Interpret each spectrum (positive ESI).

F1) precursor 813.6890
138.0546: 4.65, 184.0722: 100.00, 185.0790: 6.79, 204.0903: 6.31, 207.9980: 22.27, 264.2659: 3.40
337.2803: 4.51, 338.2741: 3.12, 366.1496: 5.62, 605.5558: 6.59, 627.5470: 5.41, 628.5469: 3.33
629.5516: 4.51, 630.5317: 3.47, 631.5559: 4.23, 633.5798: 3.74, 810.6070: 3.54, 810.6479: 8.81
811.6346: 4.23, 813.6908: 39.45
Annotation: Likely formula C47H93N2O6P ([M+H]+, ion C47H94N2O6P+). Class: Sphingolipids. (p = 0.87). Eluted at 8.8 min.
Peak formulas, by exact mass: 138.0546 C7H8NO2+; 627.5470 C38H76O4P+; 813.6908 C47H94N2O6P+ (precursor)

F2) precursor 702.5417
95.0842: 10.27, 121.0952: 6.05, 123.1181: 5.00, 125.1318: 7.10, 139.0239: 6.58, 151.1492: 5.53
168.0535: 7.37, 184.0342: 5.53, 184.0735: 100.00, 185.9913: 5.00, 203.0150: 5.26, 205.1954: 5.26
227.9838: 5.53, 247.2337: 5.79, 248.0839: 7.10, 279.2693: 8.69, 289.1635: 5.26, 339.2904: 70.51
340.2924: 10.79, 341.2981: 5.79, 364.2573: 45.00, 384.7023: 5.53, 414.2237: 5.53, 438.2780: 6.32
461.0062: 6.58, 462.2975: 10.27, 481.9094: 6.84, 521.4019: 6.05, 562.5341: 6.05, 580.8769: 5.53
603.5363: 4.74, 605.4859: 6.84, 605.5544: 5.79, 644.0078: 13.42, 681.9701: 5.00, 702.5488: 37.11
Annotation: Ion formula probably C39H77NO7P+. Class: Glycerophospholipids. (p = 0.78). Eluted at 8.8 min.
Peak formulas, by exact mass: 95.0842 C7H11+; 125.1318 C9H17+; 205.1954 C15H25+; 279.2693 C19H35O+; 339.2904 C21H39O3+; 364.2573 C18H39NO4P+; 462.2975 C23H45NO6P+; 562.5341 C33H73NO3P+; 603.5363 C39H71O4+; 605.4859 C34H70O6P+; 605.5544 C39H73O4+; 702.5488 C39H77NO7P+ (precursor)

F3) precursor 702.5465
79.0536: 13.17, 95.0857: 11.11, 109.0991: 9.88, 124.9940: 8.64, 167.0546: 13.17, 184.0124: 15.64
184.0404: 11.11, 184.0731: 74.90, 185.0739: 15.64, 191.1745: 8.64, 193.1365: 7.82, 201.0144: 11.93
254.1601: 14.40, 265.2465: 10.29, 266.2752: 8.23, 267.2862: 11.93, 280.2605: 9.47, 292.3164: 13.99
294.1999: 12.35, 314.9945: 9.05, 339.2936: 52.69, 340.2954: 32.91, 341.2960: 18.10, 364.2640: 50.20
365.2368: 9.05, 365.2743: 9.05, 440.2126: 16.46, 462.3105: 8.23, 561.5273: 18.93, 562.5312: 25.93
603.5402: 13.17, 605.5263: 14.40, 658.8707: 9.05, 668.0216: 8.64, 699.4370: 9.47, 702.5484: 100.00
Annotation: Ion formula probably C39H77NO7P+. Class: Glycerophospholipids. (p = 0.62). Eluted at 8.9 min.
Peak formulas, by exact mass: 79.0536 C6H7+; 95.0857 C7H11+; 184.0404 C11H6NO2+; 201.0144 C4H10O7P+; 280.2605 C18H34NO+; 364.2640 C25H34NO+; 561.5273 C37H69O3+; 562.5312 C33H73NO3P+; 605.5263 C35H74O5P+; 702.5484 C39H77NO7P+ (precursor)

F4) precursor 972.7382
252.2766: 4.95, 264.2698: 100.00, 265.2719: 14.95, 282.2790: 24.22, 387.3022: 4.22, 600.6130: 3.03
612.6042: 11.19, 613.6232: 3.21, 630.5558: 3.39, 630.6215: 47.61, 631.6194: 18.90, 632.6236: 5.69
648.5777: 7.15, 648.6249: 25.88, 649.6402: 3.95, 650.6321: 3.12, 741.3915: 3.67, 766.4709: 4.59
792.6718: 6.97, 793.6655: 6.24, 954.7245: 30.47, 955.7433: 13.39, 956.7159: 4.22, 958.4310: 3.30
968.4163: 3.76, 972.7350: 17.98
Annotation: Probably Hex2Cer 42:2;O2, C54H101NO13, as [M+H]+. (p = 0.86). Eluted at 9.0 min.
Peak formulas, by exact mass: 264.2698 C18H34N+; 282.2790 C18H36NO+; 387.3022 C29H39+; 612.6042 C42H78NO+; 630.6215 C42H80NO2+; 648.5777 C37H78NO7+; 648.6249 C42H82NO3+; 792.6718 C48H90NO7+; 793.6655 C52H89O5+; 954.7245 C54H100NO12+; 972.7350 C54H102NO13+ (precursor)

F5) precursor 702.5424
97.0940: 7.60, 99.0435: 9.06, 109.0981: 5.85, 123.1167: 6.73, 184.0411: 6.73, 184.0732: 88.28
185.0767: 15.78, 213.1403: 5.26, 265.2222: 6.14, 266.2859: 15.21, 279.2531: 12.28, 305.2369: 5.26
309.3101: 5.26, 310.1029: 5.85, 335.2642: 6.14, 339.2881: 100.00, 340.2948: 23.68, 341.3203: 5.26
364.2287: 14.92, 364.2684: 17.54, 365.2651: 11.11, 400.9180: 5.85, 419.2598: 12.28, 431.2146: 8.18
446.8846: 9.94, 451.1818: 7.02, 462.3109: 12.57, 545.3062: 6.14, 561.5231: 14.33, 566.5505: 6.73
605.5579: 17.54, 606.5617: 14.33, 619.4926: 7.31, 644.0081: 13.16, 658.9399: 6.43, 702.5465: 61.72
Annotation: Ion formula probably C39H77NO7P+. Class: Glycerophospholipids. (p = 0.74). Eluted at 9.1 min.
Peak formulas, by exact mass: 99.0435 C5H7O2+; 123.1167 C9H15+; 266.2859 C18H36N+; 310.1029 C11H21NO7P+; 339.2881 C21H39O3+; 341.3203 C25H41+; 365.2651 C22H37O4+; 561.5231 C37H69O3+; 566.5505 C36H72NO3+; 702.5465 C39H77NO7P+ (precursor)

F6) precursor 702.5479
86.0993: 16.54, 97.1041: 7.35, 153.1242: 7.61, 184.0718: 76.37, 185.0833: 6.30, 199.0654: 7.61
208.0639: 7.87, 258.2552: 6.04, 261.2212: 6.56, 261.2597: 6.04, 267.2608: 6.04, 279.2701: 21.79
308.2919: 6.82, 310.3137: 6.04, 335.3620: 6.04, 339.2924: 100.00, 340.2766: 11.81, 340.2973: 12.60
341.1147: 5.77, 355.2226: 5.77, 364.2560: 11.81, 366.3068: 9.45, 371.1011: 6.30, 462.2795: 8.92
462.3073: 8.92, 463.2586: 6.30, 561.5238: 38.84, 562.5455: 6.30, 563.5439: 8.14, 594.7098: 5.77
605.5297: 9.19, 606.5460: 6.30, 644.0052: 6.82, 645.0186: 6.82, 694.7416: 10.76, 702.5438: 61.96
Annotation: Ion formula probably C39H77NO7P+. This scan alone may not settle the call. (p = 0.72). Eluted at 9.1 min.
Peak formulas, by exact mass: 261.2212 C18H29O+; 279.2701 C19H35O+; 308.2919 C20H38NO+; 561.5238 C37H69O3+; 606.5460 C38H72NO4+; 702.5438 C39H77NO7P+ (precursor)

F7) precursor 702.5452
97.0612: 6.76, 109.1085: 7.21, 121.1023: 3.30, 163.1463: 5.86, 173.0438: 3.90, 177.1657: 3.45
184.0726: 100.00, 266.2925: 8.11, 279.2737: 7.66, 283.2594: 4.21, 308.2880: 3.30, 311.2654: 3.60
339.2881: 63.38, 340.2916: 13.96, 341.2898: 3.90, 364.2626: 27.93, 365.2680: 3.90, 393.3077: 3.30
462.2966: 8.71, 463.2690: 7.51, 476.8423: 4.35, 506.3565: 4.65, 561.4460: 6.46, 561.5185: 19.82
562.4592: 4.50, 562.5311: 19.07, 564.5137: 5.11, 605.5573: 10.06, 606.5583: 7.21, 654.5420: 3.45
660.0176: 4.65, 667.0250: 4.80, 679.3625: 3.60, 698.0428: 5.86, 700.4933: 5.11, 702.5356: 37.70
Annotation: Ion formula probably C39H77NO7P+. Class: Glycerophospholipids. (p = 0.57). Eluted at 9.2 min.
Peak formulas, by exact mass: 163.1463 C12H19+; 339.2881 C21H39O3+; 462.2966 C23H45NO6P+; 506.3565 C26H53NO6P+; 562.4592 C31H65NO5P+; 562.5311 C33H73NO3P+; 564.5137 C32H71NO4P+; 702.5356 C39H77NO7P+ (precursor)

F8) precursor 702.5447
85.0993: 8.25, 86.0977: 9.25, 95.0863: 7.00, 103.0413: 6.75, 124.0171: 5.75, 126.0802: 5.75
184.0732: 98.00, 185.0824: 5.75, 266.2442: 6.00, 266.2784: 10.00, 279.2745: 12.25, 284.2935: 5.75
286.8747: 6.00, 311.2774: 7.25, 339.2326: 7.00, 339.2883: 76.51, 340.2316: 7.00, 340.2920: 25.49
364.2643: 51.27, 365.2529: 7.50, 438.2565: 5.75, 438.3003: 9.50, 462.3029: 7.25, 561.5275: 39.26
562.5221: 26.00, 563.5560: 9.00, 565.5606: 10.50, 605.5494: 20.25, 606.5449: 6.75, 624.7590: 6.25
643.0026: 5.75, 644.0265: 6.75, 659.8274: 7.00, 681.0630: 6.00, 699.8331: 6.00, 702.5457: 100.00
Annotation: Ion formula probably C39H77NO7P+. Class: Glycerophospholipids. (p = 0.74). Eluted at 9.2 min.
Peak formulas, by exact mass: 86.0977 C5H12N+; 95.0863 C7H11+; 284.2935 C18H38NO+; 339.2326 C23H31O2+; 339.2883 C21H39O3+; 364.2643 C25H34NO+; 438.2565 C20H41NO7P+; 438.3003 C21H45NO6P+; 561.5275 C37H69O3+; 605.5494 C39H73O4+; 606.5449 C38H72NO4+; 702.5457 C39H77NO7P+ (precursor)

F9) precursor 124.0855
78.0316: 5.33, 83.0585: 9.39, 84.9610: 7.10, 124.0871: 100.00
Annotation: Ion formula probably C6H10N3+. This scan alone may not settle the call. Eluted at 9.3 min.

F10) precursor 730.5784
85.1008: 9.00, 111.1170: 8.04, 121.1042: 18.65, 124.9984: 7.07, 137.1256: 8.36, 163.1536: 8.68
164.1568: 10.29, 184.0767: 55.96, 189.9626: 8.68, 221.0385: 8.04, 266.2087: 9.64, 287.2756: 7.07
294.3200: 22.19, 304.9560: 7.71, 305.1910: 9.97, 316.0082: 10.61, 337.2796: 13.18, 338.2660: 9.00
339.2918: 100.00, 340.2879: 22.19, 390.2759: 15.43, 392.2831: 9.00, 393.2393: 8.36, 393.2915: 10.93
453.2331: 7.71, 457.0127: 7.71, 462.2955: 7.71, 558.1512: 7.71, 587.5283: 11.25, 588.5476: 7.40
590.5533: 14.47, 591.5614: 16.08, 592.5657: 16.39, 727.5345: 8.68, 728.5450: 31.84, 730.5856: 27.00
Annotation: Ion formula C41H81NO7P+; adduct and structure open. Class: Glycerophospholipids. This scan alone may not settle the call. (p = 0.96). Eluted at 9.5 min.
Peak formulas, by exact mass: 85.1008 C6H13+; 111.1170 C8H15+; 124.9984 C2H6O4P+; 266.2087 C16H28NO2+; 305.1910 C22H25O+; 338.2660 C20H36NO3+; 462.2955 C23H45NO6P+; 588.5476 C35H75NO3P+; 592.5657 C38H74NO3+

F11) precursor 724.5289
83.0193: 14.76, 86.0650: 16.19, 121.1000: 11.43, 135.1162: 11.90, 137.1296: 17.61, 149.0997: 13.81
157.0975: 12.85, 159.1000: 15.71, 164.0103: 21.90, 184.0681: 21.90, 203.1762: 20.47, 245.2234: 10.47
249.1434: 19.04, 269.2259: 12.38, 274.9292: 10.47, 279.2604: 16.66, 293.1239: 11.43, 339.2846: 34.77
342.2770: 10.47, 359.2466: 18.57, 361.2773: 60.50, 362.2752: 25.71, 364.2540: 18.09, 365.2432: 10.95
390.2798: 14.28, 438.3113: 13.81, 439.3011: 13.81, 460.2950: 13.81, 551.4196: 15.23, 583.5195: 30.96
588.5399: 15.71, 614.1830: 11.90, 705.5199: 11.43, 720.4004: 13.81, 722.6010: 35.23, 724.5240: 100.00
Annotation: Ion formula probably C41H75NO7P+. Eluted at 9.5 min.

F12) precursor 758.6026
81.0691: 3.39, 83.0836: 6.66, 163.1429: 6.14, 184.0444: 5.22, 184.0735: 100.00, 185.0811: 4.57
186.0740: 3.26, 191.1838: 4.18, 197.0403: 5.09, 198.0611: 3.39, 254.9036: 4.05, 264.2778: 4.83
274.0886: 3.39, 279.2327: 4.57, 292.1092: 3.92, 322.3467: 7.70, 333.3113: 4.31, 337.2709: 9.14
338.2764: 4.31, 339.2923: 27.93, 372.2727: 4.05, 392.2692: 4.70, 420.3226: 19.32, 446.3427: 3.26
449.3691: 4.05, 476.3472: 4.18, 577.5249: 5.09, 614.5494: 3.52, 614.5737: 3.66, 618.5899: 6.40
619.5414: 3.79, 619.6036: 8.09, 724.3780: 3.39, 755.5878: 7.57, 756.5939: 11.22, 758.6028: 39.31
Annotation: Ion formula probably C43H85NO7P+. Class: Glycerophospholipids. (p = 0.74). Eluted at 9.5 min.
Peak formulas, by exact mass: 185.0811 C9H13O4+; 279.2327 C18H31O2+; 322.3467 C22H44N+; 333.3113 C23H41O+; 337.2709 C21H37O3+; 420.3226 C22H47NO4P+; 476.3472 C25H51NO5P+; 618.5899 C37H81NO3P+; 619.6036 C41H79O3+; 758.6028 C43H85NO7P+ (precursor)

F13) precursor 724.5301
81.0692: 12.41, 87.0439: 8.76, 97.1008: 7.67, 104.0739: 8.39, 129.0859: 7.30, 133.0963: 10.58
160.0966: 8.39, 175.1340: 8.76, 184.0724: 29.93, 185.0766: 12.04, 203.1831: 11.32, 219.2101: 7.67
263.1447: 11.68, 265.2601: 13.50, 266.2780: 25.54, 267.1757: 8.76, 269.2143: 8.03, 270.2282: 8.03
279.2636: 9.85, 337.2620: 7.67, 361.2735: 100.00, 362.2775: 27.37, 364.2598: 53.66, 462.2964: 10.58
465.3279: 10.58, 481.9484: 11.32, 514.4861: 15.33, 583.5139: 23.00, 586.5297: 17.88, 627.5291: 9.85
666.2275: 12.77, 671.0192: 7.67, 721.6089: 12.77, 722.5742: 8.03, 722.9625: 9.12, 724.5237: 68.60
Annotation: Ion formula probably C41H75NO7P+. Class: Glycerophospholipids. (p = 0.74). Eluted at 9.5 min.
Peak formulas, by exact mass: 81.0692 C6H9+; 87.0439 C4H7O2+; 97.1008 C7H13+; 160.0966 C7H14NO3+; 175.1340 C9H19O3+; 219.2101 C16H27+; 263.1447 C19H19O+; 267.1757 C19H23O+; 361.2735 C23H37O3+; 462.2964 C23H45NO6P+; 627.5291 C41H71O4+; 724.5237 C41H75NO7P+ (precursor)

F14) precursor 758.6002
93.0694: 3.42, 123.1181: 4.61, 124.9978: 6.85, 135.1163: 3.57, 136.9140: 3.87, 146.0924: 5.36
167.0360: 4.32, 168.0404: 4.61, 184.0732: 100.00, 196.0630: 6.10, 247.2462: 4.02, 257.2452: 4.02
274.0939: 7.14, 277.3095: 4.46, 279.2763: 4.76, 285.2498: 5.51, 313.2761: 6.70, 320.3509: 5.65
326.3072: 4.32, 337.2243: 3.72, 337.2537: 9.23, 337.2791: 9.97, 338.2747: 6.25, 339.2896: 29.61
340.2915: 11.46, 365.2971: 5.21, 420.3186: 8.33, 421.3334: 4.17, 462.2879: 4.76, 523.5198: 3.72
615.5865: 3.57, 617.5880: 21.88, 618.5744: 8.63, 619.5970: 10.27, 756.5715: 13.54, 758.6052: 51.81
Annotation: Ion formula probably C43H85NO7P+. (p = 0.57). Eluted at 9.6 min.
Peak formulas, by exact mass: 168.0404 C4H11NO4P+; 257.2452 C16H33O2+; 326.3072 C20H40NO2+; 337.2537 C24H33O+; 339.2896 C21H39O3+; 421.3334 C26H45O4+; 617.5880 C41H77O3+; 758.6052 C43H85NO7P+ (precursor)

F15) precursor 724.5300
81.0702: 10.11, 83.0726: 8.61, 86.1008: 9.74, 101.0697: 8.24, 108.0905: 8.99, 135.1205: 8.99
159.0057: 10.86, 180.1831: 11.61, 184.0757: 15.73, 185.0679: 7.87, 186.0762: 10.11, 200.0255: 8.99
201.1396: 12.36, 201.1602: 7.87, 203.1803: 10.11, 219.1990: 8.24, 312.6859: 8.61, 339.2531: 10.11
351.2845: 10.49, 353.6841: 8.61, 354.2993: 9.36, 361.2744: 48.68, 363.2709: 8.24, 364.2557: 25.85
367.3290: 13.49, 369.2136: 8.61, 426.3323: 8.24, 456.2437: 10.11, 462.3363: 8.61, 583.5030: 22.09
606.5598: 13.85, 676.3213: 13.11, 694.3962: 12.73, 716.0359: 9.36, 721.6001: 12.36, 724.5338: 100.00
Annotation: Not annotated. Eluted at 9.6 min.

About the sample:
Source: Homo sapiens
MS platform: maXis
This injection: blank or medium control
Study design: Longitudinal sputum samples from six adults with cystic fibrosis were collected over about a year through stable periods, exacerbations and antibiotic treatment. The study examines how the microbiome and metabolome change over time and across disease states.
Extract: ethyl acetate and methanol
Material: sputum
Clinical group: cystic fibrosis
Method: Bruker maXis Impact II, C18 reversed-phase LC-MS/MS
Title: Longitudinal CF Sputum Samples
